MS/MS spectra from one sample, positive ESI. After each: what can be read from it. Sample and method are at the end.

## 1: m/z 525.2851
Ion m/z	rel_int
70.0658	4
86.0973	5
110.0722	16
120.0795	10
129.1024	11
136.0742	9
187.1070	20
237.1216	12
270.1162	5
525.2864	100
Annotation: Fragments with one fitting formula: 129.1024 C6H13N2O+. No confident formula. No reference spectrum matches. It comes off at 3.2 min.

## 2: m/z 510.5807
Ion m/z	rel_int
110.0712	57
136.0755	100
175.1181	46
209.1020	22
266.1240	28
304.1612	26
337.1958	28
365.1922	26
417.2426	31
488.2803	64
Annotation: Fragments with one fitting formula: 136.0755 C8H10NO+, 110.0712 C5H8N3+. Commonly read as 136.0755 (tyrosine immonium), 110.0712 (histidine immonium), though other structures fit. No confident formula. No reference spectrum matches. It comes off at 2.7 min.

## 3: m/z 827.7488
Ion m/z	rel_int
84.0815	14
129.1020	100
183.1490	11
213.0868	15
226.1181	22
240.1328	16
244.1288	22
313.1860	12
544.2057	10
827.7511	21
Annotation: Fragments with one fitting formula: 129.1020 C6H13N2O+. No confident formula. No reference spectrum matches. It comes off at 2.9 min.

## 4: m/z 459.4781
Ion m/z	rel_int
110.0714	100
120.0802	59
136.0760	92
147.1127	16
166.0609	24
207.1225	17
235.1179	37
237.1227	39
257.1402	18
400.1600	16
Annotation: Fragments with one fitting formula: 147.1127 C6H15N2O2+, 136.0760 C8H10NO+, 120.0802 C8H10N+. Commonly read as 136.0760 (tyrosine immonium), 120.0802 (phenylalanine immonium), though other structures fit. No confident formula. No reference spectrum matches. It comes off at 3.3 min.

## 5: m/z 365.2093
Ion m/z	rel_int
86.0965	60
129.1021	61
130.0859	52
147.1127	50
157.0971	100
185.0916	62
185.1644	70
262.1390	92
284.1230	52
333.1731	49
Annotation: Fragments with one fitting formula: 157.0971 C7H13N2O2+, 147.1127 C6H15N2O2+, 130.0859 C6H12NO2+, 129.1021 C6H13N2O+, 86.0965 C5H12N+. Commonly read as 86.0965 (leucine or isoleucine immonium), though other structures fit. No confident formula. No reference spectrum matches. It comes off at 0.9 min.

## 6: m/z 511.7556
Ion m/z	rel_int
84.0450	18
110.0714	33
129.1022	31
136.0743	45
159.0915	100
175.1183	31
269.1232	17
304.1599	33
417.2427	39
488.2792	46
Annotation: Fragments with one fitting formula: 159.0915 C10H11N2+, 129.1022 C6H13N2O+, 84.0450 C4H6NO+. Commonly read as 159.0915 (tryptophan immonium), 84.0450 (glutamate or glutamine fragment), though other structures fit. No confident formula. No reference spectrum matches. It comes off at 3.0 min.

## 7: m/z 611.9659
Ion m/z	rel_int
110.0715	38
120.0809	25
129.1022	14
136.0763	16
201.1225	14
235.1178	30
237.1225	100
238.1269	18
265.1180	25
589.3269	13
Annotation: Fragments with one fitting formula: 129.1022 C6H13N2O+, 120.0809 C8H10N+. Commonly read as 120.0809 (phenylalanine immonium), though other structures fit. No confident formula. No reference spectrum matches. It comes off at 3.3 min.

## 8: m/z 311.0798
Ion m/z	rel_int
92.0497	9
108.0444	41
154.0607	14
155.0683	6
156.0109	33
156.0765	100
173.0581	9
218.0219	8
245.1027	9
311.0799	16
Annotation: [M+H]+ of C12H14N4O4S, probably Sulfadimethoxine, COc1cc(NS(=O)(=O)c2ccc(N)cc2)nc(OC)n1. Likely class: Benzene and substituted derivatives. It comes off at 3.8 min.
Peaks: 92.0497 C6H6N+ from *c1ccc(N)cc1; 108.0444 C6H6NO+; 154.0607 C6H8N3O2+ from *Nc1cc(OC)nc(OC)n1; 156.0109 C6H6NO2S+ from *S(=O)(=O)c1ccc(N)cc1; 156.0765 C6H10N3O2+ from *Nc1cc(OC)nc(OC)n1; 218.0219 C6H8N3O4S+ from *S(=O)(=O)Nc1cc(OC)nc(OC)n1; 245.1027 C12H13N4O2+; 311.0799 C12H15N4O4S+ precursor
Structure candidates for C12H14N4O4S [M+H]+, most likely first: Sulfadimethoxine, COc1cc(NS(=O)(=O)c2ccc(N)cc2)nc(OC)n1, p=79%; sulphamoprine, COc1cc(OC)nc(NS(=O)(=O)c2ccc(N)cc2)n1, p=9%; Sulfadoxine, COc1ncnc(NS(=O)(=O)c2ccc(N)cc2)c1OC, p=5%; none of these, p=7%

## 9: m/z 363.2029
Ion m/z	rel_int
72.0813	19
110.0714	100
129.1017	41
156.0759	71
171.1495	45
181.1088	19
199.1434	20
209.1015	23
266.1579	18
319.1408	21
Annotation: Fragments with one fitting formula: 171.1495 C9H19N2O+, 156.0759 C6H10N3O2+, 72.0813 C4H10N+. No confident formula. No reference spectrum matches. It comes off at 2.9 min.

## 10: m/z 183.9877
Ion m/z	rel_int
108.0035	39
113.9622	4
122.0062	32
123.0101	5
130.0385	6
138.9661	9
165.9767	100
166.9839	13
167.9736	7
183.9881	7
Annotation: Best ion formula, uncertain: C7H6NOS2+. The call may need more than this one scan. It comes off at 3.9 min.
Peaks: 108.0035 C6H4S+•; 122.0062 C6H4NS+; 165.9767 C7H4NS2+; 183.9881 C7H6NOS2+ precursor
Structure candidates for C7H5NOS2 [M+H]+, most likely first: 2-hydroxysulfanyl-1,3-benzothiazole, OSc1nc2ccccc2s1, p=42%; none of these, p=58%

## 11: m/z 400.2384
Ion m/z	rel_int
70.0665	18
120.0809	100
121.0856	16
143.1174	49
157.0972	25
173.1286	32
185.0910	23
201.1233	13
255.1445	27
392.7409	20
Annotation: Fragments with one fitting formula: 157.0972 C7H13N2O2+, 120.0809 C8H10N+. Commonly read as 120.0809 (phenylalanine immonium), though other structures fit. No confident formula. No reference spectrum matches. It comes off at 3.2 min.

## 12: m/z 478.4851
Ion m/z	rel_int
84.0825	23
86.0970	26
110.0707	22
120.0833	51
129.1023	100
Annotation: Fragments with one fitting formula: 129.1023 C6H13N2O+, 110.0707 C5H8N3+, 86.0970 C5H12N+. Commonly read as 110.0707 (histidine immonium), 86.0970 (leucine or isoleucine immonium), though other structures fit. No confident formula. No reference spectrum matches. It comes off at 3.1 min.

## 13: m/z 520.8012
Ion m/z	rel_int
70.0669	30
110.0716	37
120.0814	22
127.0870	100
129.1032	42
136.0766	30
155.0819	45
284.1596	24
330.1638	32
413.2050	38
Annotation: Fragments with one fitting formula: 127.0870 C6H11N2O+. No confident formula. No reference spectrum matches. It comes off at 3.2 min.

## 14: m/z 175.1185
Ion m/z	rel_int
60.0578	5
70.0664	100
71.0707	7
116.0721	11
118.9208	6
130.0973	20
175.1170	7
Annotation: Best ion formula, uncertain: C6H15N4O2+. The call may need more than this one scan. It comes off at 0.3 min.

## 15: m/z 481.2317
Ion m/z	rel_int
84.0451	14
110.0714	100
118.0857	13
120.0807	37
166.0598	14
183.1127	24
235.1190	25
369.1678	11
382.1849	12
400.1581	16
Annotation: Fragments with one fitting formula: 120.0807 C8H10N+, 118.0857 C5H12NO2+. Commonly read as 120.0807 (phenylalanine immonium), though other structures fit. No confident formula. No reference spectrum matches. It comes off at 3.4 min.

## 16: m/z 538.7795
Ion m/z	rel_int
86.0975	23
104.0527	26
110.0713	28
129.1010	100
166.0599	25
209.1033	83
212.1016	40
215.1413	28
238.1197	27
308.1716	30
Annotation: No confident formula. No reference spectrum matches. It comes off at 3.1 min.

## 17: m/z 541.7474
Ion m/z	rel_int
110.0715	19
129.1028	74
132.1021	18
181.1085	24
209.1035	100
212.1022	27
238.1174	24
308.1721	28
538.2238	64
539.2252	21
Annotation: Fragments with one fitting formula: 132.1021 C6H14NO2+. No confident formula. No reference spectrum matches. It comes off at 3.1 min.

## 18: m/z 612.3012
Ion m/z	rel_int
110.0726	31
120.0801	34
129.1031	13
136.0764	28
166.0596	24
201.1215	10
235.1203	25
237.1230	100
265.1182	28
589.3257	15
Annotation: Fragments with one fitting formula: 120.0801 C8H10N+. Commonly read as 120.0801 (phenylalanine immonium), though other structures fit. No confident formula. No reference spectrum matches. It comes off at 3.3 min.

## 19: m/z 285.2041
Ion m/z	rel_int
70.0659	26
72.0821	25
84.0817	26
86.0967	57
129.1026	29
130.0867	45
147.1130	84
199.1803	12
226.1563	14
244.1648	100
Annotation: Fragments with one fitting formula: 86.0967 C5H12N+. Commonly read as 86.0967 (leucine or isoleucine immonium), though other structures fit. No confident formula. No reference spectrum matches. It comes off at 2.7 min.

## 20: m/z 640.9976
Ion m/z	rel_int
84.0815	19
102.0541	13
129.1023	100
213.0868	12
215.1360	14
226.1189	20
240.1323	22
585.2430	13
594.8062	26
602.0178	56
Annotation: Fragments with one fitting formula: 129.1023 C6H13N2O+, 102.0541 C4H8NO2+. No confident formula. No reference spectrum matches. It comes off at 2.9 min.

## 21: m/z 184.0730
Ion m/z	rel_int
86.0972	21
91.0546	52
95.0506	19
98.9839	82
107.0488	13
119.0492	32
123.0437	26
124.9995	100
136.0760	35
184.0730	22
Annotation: [M]+ of C5H15NO4P, probably Phosphocholine, C[N+](C)(C)CCOP(=O)([O-])O. It comes off at 0.3 min.
Peaks: 86.0972 C5H12N+; 98.9839 H4O4P+; 124.9995 C2H6O4P+; 184.0730 C5H15NO4P+ precursor
Structure candidates for C5H14NO4P [M]+, most likely first: Phosphocholine, C[N+](C)(C)CCOP(=O)([O-])O, p=89%; none of these, p=11%

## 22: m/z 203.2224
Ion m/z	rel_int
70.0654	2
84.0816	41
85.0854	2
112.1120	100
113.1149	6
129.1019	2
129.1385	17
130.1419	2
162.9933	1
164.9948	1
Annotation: Best ion formula, uncertain: C10H27N4+. The call may need more than this one scan. Some main peaks are unassigned, so the spectrum may be mixed. It comes off at 0.2 min.

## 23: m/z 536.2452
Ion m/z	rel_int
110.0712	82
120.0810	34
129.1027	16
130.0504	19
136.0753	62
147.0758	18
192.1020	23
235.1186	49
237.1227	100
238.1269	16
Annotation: Fragments with one fitting formula: 147.0758 C5H11N2O3+, 136.0753 C8H10NO+, 129.1027 C6H13N2O+, 120.0810 C8H10N+, 110.0712 C5H8N3+. Commonly read as 136.0753 (tyrosine immonium), 120.0810 (phenylalanine immonium), 110.0712 (histidine immonium), though other structures fit. No confident formula. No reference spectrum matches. It comes off at 3.4 min.

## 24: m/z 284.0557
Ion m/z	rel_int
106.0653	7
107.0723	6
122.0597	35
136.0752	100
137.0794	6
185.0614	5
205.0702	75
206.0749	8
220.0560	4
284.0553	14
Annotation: [M+H]+ of C10H12F3NO3S; best candidate, uncertain: Cc1c(OCC(F)(F)F)ccnc1CS(C)(=O)=O. Likely class: Pyridines and derivatives. It comes off at 3.1 min.
Peaks: 122.0597 C7H8NO+; 136.0752 C8H10NO+; 185.0614 C9H10FO3+; 205.0702 C9H10F3NO+•; 284.0553 C10H13F3NO3S+ precursor
Structure candidates for C10H12F3NO3S [M+H]+, most likely first: Cc1c(OCC(F)(F)F)ccnc1CS(C)(=O)=O, p=55%; Cc1c(OCC(F)(F)F)ccnc1CS(=O)CO, p=8%; none of these, p=37%

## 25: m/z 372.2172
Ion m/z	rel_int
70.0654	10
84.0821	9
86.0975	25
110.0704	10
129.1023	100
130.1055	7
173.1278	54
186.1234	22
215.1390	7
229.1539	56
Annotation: Fragments with one fitting formula: 129.1023 C6H13N2O+, 110.0704 C5H8N3+, 70.0654 C4H8N+. No confident formula. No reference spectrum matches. It comes off at 2.6 min.

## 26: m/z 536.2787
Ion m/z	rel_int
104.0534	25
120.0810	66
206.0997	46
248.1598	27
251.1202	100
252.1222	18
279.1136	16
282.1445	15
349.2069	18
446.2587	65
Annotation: Fragments with one fitting formula: 120.0810 C8H10N+. Commonly read as 120.0810 (phenylalanine immonium), though other structures fit. No confident formula. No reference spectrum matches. It comes off at 3.7 min.

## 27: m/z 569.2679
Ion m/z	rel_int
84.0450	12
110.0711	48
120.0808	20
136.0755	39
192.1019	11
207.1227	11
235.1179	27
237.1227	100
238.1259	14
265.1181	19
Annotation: Fragments with one fitting formula: 136.0755 C8H10NO+, 120.0808 C8H10N+, 110.0711 C5H8N3+. Commonly read as 136.0755 (tyrosine immonium), 120.0808 (phenylalanine immonium), 110.0711 (histidine immonium), though other structures fit. No confident formula. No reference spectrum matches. It comes off at 3.6 min.

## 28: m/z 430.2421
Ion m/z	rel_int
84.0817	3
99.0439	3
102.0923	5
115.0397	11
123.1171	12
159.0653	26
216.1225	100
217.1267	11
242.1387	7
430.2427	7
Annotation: [M+H]+ of C21H35NO8, probably COC(=O)CCC(=O)OCCN1C(C)(C)CC(OC(=O)CCC(=O)OC)CC1(C)C. Likely class: Carboxylic acids and derivatives. It comes off at 3.4 min.
Peaks: 115.0397 C5H7O3+ from *C(=O)CCC(=O)OC; 123.1171 C9H15+; 159.0653 C7H11O4+ from *CCOC(=O)CCC(=O)OC; 216.1225 C10H18NO4+; 242.1387 C12H20NO4+; 430.2427 C21H36NO8+ precursor
Structure candidates for C21H35NO8 [M+H]+, most likely first: COC(=O)CCC(=O)OCCN1C(C)(C)CC(OC(=O)CCC(=O)OC)CC1(C)C, p=78%; none of these, p=22%

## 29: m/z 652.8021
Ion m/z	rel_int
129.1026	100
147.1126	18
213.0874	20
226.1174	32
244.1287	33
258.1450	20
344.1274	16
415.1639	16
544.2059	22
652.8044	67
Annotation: Fragments with one fitting formula: 147.1126 C6H15N2O2+, 129.1026 C6H13N2O+. No confident formula. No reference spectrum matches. It comes off at 2.8 min.

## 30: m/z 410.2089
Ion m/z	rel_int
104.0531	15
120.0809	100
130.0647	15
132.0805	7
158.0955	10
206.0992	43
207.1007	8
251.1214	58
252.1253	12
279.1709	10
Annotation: Tentatively Met-Phe-Leu, CSCCC(N)C(=O)NC(Cc1ccccc1)C(=O)NC(CC(C)C)C(=O)O or a related isomer (C20H31N3O4S, [M+H]+). Likely class: Polypeptides. It comes off at 3.6 min.
Peaks: 104.0531 C4H10NS+; 120.0809 C8H10N+; 130.0647 C9H8N+; 132.0805 C9H10N+; 158.0955 C11H12N+; 206.0992 C12H16NS+; 251.1214 C13H19N2OS+; 279.1709 C15H23N2O3+
Structure candidates for C20H31N3O4S [M+H]+, most likely first: Met-Phe-Leu, CSCCC(N)C(=O)NC(Cc1ccccc1)C(=O)NC(CC(C)C)C(=O)O, p=55%; Met-Phe-Ile, CCC(C)C(NC(=O)C(Cc1ccccc1)NC(=O)C(N)CCSC)C(=O)O, p=6%; none of these, p=39%

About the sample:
Species: Homo sapiens
Acquired on: impact
Sample: clinical group: inflammatory bowel disease; material: intestinal biopsy
Accession: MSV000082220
